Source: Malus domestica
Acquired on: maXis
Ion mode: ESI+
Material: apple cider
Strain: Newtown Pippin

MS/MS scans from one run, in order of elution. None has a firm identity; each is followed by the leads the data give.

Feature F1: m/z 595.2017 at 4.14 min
# +++ (above 20% of base peak)
195.0645 [C10H11O4+] 301.1071 [C17H17O5+] 302.1088
# ++ (5-20%)
107.0491 [C7H7O+] 153.0543 [C8H9O3+] 196.0686 283.0968 [C17H15O4+]
# + (below 5%)
154.0571 207.0650
Tentative composition C28H35O14+. Confidence 0.84.

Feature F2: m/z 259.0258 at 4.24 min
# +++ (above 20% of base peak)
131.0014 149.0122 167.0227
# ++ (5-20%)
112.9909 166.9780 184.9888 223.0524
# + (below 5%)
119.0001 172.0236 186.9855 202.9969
Reads as metal adduct ion. Confidence 0.82.

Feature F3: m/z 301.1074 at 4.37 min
# +++ (above 20% of base peak)
107.0491 [C7H7O+] 177.0538 [C10H9O3+] 195.0656 [C10H11O4+]
# ++ (5-20%)
108.0511 135.0435 [C8H7O2+] 137.0240 [C7H5O3+] 149.0571 153.0166 153.0538 [C8H9O3+]
# + (below 5%)
84.0820 149.0138
Ion C17H17O5+, likely [M+H]+ of C17H16O5; structure open. Confidence 0.89.

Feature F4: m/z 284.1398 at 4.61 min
# +++ (above 20% of base peak)
142.0502 146.0964 [C10H12N+] 154.0499 190.0864 [C11H12NO2+ (loss of C5H6N2)] 210.1124
# ++ (5-20%)
117.0568 118.0650 [C8H8N+] 131.0721 [C9H9N+•] 144.0814 [C10H10N+] 167.0230 168.0668 191.0893 224.0708 [C14H10NO2+ (loss of C2H8N2)] 242.0810
Tentative composition C16H18N3O2+. Confidence 0.56.

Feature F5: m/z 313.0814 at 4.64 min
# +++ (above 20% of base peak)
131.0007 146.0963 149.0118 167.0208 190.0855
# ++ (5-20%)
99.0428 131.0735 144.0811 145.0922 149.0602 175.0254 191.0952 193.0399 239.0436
Reads as metal adduct ion. A better scan would help confirm this. Confidence 0.68.

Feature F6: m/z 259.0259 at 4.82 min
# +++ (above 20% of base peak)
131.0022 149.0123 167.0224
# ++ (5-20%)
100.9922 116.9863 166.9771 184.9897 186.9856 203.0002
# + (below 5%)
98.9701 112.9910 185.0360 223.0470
Reads as metal adduct ion. Confidence 0.82.

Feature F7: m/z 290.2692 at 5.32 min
# +++ (above 20% of base peak)
242.2480 [C15H32NO+ (loss of CH4O2)] 290.2688 [precursor]
# ++ (5-20%)
88.0761 [C4H10NO+] 118.0872 133.0641 243.2513
# + (below 5%)
89.0786 104.0716 131.0016 149.0115 243.0497 272.2578
Ion C16H36NO3+, likely [M+H]+ of C16H35NO3; structure open. Likely class: Organonitrogen compounds. Confidence 0.81.
Ranked candidates for C16H35NO3 [M+H]+: 46% N,N-bis(2-hydroxyethyl)dodecan-1-amine oxide, CCCCCCCCCCCC[N+]([O-])(CCO)CCO; 54% something else

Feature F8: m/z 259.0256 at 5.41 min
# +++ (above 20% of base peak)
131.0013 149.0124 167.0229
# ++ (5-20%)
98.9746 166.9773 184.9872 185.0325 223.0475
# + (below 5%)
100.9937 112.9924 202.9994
Reads as metal adduct ion. Confidence 0.82.

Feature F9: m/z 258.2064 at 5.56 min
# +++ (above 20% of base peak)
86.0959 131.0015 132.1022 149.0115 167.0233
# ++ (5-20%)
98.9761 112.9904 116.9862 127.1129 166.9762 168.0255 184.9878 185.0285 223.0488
Tentative composition C14H28NO3+. Some main peaks are unassigned, so the spectrum may be mixed.

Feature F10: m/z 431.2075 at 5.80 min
# +++ (above 20% of base peak)
107.0850 [C8H11+] 119.0852 [C9H11+] 133.0651 [C9H9O+] 135.0804 [C9H11O+]
# ++ (5-20%)
120.0889 129.0553 [C6H9O3+] 136.0836
# + (below 5%)
85.0296 91.0543 105.0691 111.0435 [C6H7O2+] 134.0687 147.0652 281.1391
Tentative composition C24H31O7+. Confidence 0.66.

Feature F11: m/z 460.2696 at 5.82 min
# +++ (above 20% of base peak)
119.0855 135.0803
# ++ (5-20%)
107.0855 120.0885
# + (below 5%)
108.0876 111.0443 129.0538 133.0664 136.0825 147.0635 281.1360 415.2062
Small ions: 135.0803 C9H11O+, 119.0855 C9H11+, 107.0855 C8H11+. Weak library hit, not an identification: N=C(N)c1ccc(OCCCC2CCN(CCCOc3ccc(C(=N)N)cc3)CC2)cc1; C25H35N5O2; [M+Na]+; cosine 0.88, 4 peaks.

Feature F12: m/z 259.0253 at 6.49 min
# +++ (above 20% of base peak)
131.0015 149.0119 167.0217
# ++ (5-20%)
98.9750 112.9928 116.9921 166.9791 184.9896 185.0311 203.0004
Reads as metal adduct ion. Confidence 0.82.

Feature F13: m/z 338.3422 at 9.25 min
# +++ (above 20% of base peak)
83.0857 [C6H11+] 95.0851 [C7H11+] 97.1007 [C7H13+] 100.0757 [C5H10NO+] 107.0856 [C8H11+] 109.1004 [C8H13+] 111.0810 [C7H11O+] 111.1166 [C8H15+] 114.0916 [C6H12NO+] 121.1009 [C9H13+] 135.1166 [C10H15+] 149.1329 [C11H17+] 163.1485 [C12H19+] 338.3416 [precursor]
Ion C22H44NO+, likely [M+H]+ of C22H43NO; structure open. Likely class: Fatty Acyls. Confidence 0.97.

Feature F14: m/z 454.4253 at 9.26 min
# +++ (above 20% of base peak)
138.1280 [C9H16N+] 166.1230 [C10H16NO+] 184.1328 [C10H18NO2+] 268.2993 [C18H38N+] 270.3148 [C18H40N+] 271.3197 408.4182 436.4141 [C28H54NO2+ (loss of H2O)]
# ++ (5-20%)
93.0688 [C7H9+] 139.1298 185.1360 269.3033 409.4254 437.4198
[M+H]+ of C28H55NO3; a weak lead is 10-(octadecylamino)-10-oxodecanoic acid, CCCCCCCCCCCCCCCCCCNC(=O)CCCCCCCCC(=O)O or something close to it. Likely class: Fatty Acyls. Confidence 0.69.
Ranked candidates for C28H55NO3 [M+H]+: 69% 10-(octadecylamino)-10-oxodecanoic acid, CCCCCCCCCCCCCCCCCCNC(=O)CCCCCCCCC(=O)O; 31% something else

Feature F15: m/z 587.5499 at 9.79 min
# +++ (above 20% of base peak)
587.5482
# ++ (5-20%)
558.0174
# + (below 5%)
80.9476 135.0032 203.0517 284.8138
Composition C36H72N2NaO2+; not identified further. This ion alone may not settle the call.

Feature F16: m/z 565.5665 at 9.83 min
# +++ (above 20% of base peak)
282.2789 [C18H36NO+] 299.3071 310.3107 [C20H40NO+] 327.3341
# ++ (5-20%)
135.0035 281.2961 283.2826 309.3258 [C20H41N2+] 310.2534 311.3143 312.3139 565.5715 [precursor]
# + (below 5%)
205.0631 300.3123
[M+H]+ of C36H72N2O2; probably N-[2-(hexadecanoylamino)ethyl]octadecanamide, CCCCCCCCCCCCCCCCCC(=O)NCCNC(=O)CCCCCCCCCCCCCCC or a near isomer. Likely class: Fatty Acyls. Confidence 0.73.
Ranked candidates for C36H72N2O2 [M+H]+: 73% N-[2-(hexadecanoylamino)ethyl]octadecanamide, CCCCCCCCCCCCCCCCCC(=O)NCCNC(=O)CCCCCCCCCCCCCCC; 27% something else

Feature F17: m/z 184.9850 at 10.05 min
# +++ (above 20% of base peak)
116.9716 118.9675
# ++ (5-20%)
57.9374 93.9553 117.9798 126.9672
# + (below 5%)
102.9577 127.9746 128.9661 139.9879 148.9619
Reads as inorganic or metal-containing ion. Confidence 0.80.

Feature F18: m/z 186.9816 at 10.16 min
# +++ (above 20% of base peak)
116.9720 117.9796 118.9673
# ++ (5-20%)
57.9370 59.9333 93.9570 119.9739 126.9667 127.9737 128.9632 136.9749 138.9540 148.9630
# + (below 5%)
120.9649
Reads as inorganic or metal-containing ion. Confidence 0.80.

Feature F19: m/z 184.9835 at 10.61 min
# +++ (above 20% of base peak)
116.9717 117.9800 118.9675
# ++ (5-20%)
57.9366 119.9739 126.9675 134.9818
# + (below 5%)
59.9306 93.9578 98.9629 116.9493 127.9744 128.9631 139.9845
Reads as inorganic or metal-containing ion. Confidence 0.80.

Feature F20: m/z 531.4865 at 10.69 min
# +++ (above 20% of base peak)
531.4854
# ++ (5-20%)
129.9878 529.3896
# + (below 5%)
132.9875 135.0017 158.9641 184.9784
Composition C32H64N2NaO2+; not identified further. This ion alone may not settle the call.

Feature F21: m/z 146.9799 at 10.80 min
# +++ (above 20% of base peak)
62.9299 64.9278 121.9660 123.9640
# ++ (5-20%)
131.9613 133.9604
Reads as inorganic or metal-containing ion. Confidence 0.80.

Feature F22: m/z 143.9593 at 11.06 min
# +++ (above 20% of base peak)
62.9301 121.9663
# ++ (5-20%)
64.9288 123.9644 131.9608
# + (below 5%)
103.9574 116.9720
Reads as inorganic or metal-containing ion. Confidence 0.80.

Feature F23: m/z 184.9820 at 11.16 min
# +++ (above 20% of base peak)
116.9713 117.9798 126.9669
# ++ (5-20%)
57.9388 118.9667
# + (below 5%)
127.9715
Reads as inorganic or metal-containing ion. Confidence 0.80.

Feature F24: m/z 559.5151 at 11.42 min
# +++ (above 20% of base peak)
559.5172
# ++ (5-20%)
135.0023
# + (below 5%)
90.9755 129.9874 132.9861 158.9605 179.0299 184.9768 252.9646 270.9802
Composition C34H68N2NaO2+; not identified further. This ion alone may not settle the call.

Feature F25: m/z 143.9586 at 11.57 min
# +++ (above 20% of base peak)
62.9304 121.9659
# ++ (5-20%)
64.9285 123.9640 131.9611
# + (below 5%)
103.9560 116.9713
Reads as inorganic or metal-containing ion. Confidence 0.80.

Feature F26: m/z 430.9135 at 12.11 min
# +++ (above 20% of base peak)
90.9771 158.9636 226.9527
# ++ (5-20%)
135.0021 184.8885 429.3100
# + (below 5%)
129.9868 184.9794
Reads as salt cluster ion (C6H6O12Na7+). Confidence 0.84.

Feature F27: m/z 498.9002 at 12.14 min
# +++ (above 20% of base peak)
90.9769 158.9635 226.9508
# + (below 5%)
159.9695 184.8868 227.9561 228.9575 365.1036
Reads as salt cluster ion (C7H3O10F6Na6+). Confidence 0.96.

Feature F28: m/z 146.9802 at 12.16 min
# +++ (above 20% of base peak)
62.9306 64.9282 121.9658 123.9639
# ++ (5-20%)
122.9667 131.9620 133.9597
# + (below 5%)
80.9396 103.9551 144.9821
Reads as inorganic or metal-containing ion. Confidence 0.80.

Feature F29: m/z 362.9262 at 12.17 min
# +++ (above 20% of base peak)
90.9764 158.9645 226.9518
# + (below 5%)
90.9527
Reads as inorganic or metal-containing ion. Confidence 0.80.
